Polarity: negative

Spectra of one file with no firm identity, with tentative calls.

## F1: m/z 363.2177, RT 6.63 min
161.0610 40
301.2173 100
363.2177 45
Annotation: Fragment formulas: 301.2173 C20H29O2-, 161.0610 C10H9O2-. Likely formula C21H32O5 ([M-H]-, ion C21H31O5-).

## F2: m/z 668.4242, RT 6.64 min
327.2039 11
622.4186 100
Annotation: Peaks explained: 622.4186 C32H56N5O7-, 327.2039 C15H27N4O4-. The ion is C33H58N5O9-. Class: Peptidomimetics.

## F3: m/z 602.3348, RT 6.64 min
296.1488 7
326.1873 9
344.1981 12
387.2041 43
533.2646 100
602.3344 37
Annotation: Best ion formula, uncertain: C34H44N5O5-. A better scan would help confirm this.
Possible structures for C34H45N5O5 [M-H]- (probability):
Nidulanin A, C=CC(C)(C)Nc1ccccc1C(=O)CC1NC(=O)C(C(C)C)NC(=O)C(C(C)C)NC(=O)C(Cc2ccccc2)NC1=O 0.15
something else 0.85

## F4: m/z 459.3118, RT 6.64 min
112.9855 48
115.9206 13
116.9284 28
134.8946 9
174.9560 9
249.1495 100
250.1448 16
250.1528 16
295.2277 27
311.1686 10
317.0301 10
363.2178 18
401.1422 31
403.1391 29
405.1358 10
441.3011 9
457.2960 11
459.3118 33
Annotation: Main product ions: 363.2178 C21H31O5-, 295.2277 C18H31O3-, 249.1495 C15H21O3-. Best ion formula, uncertain: C28H43O5-. Much of the strong signal is not assigned to this ion.

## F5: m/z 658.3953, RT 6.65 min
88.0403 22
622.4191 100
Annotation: Likely formula C32H57N5O7 ([M+Cl]-, ion C32H57ClN5O7-). A better scan would help confirm this.

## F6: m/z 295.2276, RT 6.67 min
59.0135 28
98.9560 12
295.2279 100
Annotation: Best ion formula, uncertain: C18H31O3-.

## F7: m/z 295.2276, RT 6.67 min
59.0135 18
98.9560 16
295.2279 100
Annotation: Likely formula C18H32O3 ([M-H]-, ion C18H31O3-). A better scan would help confirm this.

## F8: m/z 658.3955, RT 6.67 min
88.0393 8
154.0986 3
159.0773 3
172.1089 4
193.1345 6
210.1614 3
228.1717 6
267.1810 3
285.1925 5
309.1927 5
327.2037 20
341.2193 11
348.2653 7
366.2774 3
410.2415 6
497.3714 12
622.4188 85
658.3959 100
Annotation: Likely formula C32H57N5O7 ([M+Cl]-, ion C32H57ClN5O7-). Class: Peptidomimetics.
Possible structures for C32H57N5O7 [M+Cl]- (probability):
emericellamide F, CCCCCCCCC(C)C1CC(=O)NCC(=O)NC(C(C)C)C(=O)NC(CC(C)C)C(=O)NC(C)C(=O)NC(C)C(=O)O1 0.09
emericellamide E, CCCCCCCCCC1OC(=O)C(C)NC(=O)C(C)NC(=O)C(CC(C)C)NC(=O)C(C(C)C)NC(=O)CNC(=O)C1C 0.08
something else 0.83

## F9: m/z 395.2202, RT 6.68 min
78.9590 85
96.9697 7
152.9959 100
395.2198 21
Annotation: Main product ions: 152.9959 C3H6O5P-, 96.9697 H2O4P-, 78.9590 O3P-. Likely the lipid LPA 15:0 (C18H37O7P, [M-H]-).

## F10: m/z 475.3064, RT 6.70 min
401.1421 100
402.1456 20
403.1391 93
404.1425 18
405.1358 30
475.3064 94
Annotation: Best ion formula, uncertain: C28H43O6-. A better scan would help confirm this. Much of the strong signal is not assigned to this ion.

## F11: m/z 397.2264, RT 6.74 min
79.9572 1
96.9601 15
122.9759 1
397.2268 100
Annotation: Main product ions: 122.9759 C2H3O4S-, 96.9601 HO4S-. [M-H]- of C18H38O7S; a weak lead is 2-[2-(2-dodecoxyethoxy)ethoxy]ethyl hydrogen sulfate, CCCCCCCCCCCCOCCOCCOCCOS(=O)(=O)O or something close to it. Class: Organic sulfuric acids and derivatives.
Possible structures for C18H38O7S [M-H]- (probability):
2-[2-(2-dodecoxyethoxy)ethoxy]ethyl hydrogen sulfate, CCCCCCCCCCCCOCCOCCOCCOS(=O)(=O)O 0.59
something else 0.41

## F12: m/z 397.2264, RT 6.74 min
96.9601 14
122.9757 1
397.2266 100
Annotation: Main product ions: 122.9757 C2H3O4S-, 96.9601 HO4S-. [M-H]- of C18H38O7S; a weak lead is 2-[2-(2-dodecoxyethoxy)ethoxy]ethyl hydrogen sulfate, CCCCCCCCCCCCOCCOCCOCCOS(=O)(=O)O or something close to it. Class: Organic sulfuric acids and derivatives.
Possible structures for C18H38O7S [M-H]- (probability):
2-[2-(2-dodecoxyethoxy)ethoxy]ethyl hydrogen sulfate, CCCCCCCCCCCCOCCOCCOCCOS(=O)(=O)O 0.54
something else 0.46

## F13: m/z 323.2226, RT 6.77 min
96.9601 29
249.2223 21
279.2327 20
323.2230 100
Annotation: Main product ions: 279.2327 C18H31O2-, 249.2223 C17H29O-. Likely formula C19H32O4 ([M-H]-, ion C19H31O4-).
Possible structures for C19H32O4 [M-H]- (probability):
Protolichesterinic acid, C=C1C(=O)OC(CCCCCCCCCCCCC)C1C(=O)O 0.29
2-methylidene-3-[(Z)-tetradec-5-enyl]butanedioic acid, C=C(C(=O)O)C(CCCCC=CCCCCCCCC)C(=O)O 0.06
something else 0.65

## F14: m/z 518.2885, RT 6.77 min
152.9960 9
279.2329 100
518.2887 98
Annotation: Main product ions: 279.2329 C18H31O2-, 152.9960 C3H6O5P-. Likely formula C25H46NO8P ([M-H]-, ion C25H45NO8P-). Class: Glycerophospholipids.
Possible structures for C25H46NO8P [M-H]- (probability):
CCCCCC=CCC=CCCCCCCCC(=O)OCC(O)COP(=O)(O)OCCNC(C)=O 0.42
CCCCCC=CCC=CCCCCCCCC(=O)OC(CO)COP(=O)(O)OCCNC(C)=O (in silico) 0.04
something else 0.54

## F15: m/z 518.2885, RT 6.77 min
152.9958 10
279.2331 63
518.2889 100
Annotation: Main product ions: 279.2331 C18H31O2-, 152.9958 C3H6O5P-. Likely formula C25H46NO8P ([M-H]-, ion C25H45NO8P-). Class: Glycerophospholipids.
Possible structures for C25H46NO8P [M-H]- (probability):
CCCCCC=CCC=CCCCCCCCC(=O)OCC(O)COP(=O)(O)OCCNC(C)=O 0.42
CCCCCC=CCC=CCCCCCCCC(=O)OC(CO)COP(=O)(O)OCCNC(C)=O (in silico) 0.04
something else 0.54

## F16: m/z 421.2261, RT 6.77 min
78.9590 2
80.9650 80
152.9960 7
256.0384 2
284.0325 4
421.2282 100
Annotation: [M-H]- of C20H38O7S; a weak lead is Docusate, CCCCC(CC)COC(=O)CC(C(=O)OCC(CC)CCCC)S(=O)(=O)O or something close to it. Class: Fatty Acyls.
Possible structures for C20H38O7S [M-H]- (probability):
Docusate, CCCCC(CC)COC(=O)CC(C(=O)OCC(CC)CCCC)S(=O)(=O)O 0.49
1,4-dioctoxy-1,4-dioxobutane-2-sulfonic acid, CCCCCCCCOC(=O)CC(C(=O)OCCCCCCCC)S(=O)(=O)O 0.11
1,4-di(octan-3-yloxy)-1,4-dioxobutane-2-sulfonic acid, CCCCCC(CC)OC(=O)CC(C(=O)OC(CC)CCCCC)S(=O)(=O)O 0.03
something else 0.37

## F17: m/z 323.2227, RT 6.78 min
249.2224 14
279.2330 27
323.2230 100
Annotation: Assigned ions: 279.2330 C18H31O2-, 249.2224 C17H29O-. Likely formula C19H32O4 ([M-H]-, ion C19H31O4-).

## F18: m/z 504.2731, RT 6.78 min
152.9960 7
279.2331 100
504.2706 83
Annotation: Fragments: 279.2331 C18H31O2-, 152.9960 C3H6O5P-. Likely formula C24H44NO8P ([M-H]-, ion C24H43NO8P-). Class: Glycerophospholipids.
Possible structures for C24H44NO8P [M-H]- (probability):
CCCCCC=CCC=CCCCCCCCC(=O)OCC(O)COP(=O)(O)OCCNC=O (in silico) 0.18
CCCCC=CCC=CCCCCCCCC(=O)NCCOP(=O)(O)OCC(O)COC(C)=O 0.06
something else 0.76

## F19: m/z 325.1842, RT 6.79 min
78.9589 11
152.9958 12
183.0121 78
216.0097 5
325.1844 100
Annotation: Likely formula C18H30O3S ([M-H]-, ion C18H29O3S-). Class: Benzene and substituted derivatives.
Possible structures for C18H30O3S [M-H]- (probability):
Dodecylbenzenesulfonic acid, CCCCCCCCCCCCc1ccc(S(=O)(=O)O)cc1 0.30
4-dodecan-3-ylbenzenesulfonic acid, CCCCCCCCCC(CC)c1ccc(S(=O)(=O)O)cc1 0.08
something else 0.62

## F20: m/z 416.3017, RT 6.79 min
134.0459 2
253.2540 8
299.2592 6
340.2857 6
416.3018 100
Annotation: Assigned ions: 340.2857 C20H38NO3-, 253.2540 C17H33O-. Best ion formula, uncertain: C22H42NO6-.

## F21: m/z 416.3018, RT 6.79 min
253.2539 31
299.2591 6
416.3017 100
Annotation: Main product ions: 299.2591 C18H35O3-, 253.2539 C17H33O-. Best ion formula, uncertain: C22H42NO6-.

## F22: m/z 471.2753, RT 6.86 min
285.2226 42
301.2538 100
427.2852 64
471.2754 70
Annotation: Assigned ions: 427.2852 C27H39O4-, 301.2538 C21H33O-, 285.2226 C20H29O-. Likely formula C28H40O6 ([M-H]-, ion C28H39O6-).
Possible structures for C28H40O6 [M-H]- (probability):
C=C(CCCC1CCC2C3=C(C(=O)C(O)C12C)C1(C)CCC(O)C(C)C1CC3=O)C(C)C(=O)O 0.11
something else 0.89

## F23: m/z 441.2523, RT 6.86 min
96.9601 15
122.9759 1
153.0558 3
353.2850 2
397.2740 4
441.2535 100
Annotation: [M-H]- of C20H42O8S; a weak lead is CCCCCCCCCCCCOCCOCCOCCOCCOS(=O)(=O)O or something close to it. Class: Organic sulfuric acids and derivatives. A better scan would help confirm this.
Possible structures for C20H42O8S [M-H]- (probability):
CCCCCCCCCCCCOCCOCCOCCOCCOS(=O)(=O)O 0.53
something else 0.47

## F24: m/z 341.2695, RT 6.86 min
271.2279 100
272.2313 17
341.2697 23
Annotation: Likely formula C20H38O4 ([M-H]-, ion C20H37O4-). Class: Fatty Acyls.
Possible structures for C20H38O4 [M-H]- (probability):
CCCCCCCCCCCCCCC(OC(=O)CCC)C(=O)O (in silico) 0.15
3-butanoyloxyhexadecanoic acid, CCCCCCCCCCCCCC(CC(=O)O)OC(=O)CCC 0.07
16-butanoyloxyhexadecanoic acid, CCCC(=O)OCCCCCCCCCCCCCCCC(=O)O 0.06
something else 0.72

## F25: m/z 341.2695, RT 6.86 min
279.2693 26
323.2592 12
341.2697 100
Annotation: Peaks explained: 323.2592 C20H35O3-, 279.2693 C19H35O-. Likely formula C20H38O4 ([M-H]-, ion C20H37O4-). Class: Fatty Acyls.
Possible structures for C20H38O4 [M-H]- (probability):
Eicosanedioic acid, O=C(O)CCCCCCCCCCCCCCCCCCC(=O)O 0.29
2,6,10,14-tetramethylhexadecanedioic acid, CC(CCCC(C)CCCC(C)C(=O)O)CCCC(C)CC(=O)O 0.08
something else 0.63
